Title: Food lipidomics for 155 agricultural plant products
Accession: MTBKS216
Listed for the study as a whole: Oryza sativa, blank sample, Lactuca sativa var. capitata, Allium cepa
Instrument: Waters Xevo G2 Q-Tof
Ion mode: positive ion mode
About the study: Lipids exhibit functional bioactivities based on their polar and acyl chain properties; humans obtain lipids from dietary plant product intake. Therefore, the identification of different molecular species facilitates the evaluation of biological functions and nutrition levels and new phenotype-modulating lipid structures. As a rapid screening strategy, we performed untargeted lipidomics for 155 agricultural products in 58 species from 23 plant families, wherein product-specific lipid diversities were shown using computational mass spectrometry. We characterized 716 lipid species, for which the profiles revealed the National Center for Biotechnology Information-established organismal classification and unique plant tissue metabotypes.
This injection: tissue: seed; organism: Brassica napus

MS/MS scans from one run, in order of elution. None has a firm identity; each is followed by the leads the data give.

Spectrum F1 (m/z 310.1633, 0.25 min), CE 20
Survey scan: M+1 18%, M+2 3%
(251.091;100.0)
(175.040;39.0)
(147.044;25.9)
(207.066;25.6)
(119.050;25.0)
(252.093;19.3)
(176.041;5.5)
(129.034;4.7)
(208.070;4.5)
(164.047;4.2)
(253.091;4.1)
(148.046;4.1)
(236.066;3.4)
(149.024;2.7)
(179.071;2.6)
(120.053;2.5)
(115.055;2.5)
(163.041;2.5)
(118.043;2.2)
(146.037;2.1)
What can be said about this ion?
Best ion formula, uncertain: C16H24NO5+. Class: Cinnamic acids and derivatives. This scan alone may not settle the call. Confidence 0.87.
Peak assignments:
  m/z 251.091 C13H15O5+
  m/z 147.044 C9H7O2+
  m/z 129.034 C9H5O+
  m/z 119.050 C8H7O+

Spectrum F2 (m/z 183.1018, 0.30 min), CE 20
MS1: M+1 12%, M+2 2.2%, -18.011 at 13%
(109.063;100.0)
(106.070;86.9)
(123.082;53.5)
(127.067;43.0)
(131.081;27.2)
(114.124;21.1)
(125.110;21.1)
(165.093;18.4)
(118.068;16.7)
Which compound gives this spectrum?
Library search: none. No confident formula. Precursor loses H2O to 165.093, C2H4O2 to 123.082.

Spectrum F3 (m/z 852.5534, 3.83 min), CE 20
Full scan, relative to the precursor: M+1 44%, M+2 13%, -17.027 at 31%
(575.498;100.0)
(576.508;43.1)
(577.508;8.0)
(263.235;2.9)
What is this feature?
C43H83NO13P+; most likely C43H79O13P as [M+NH4]+. No structure assigned. Confidence 0.85.
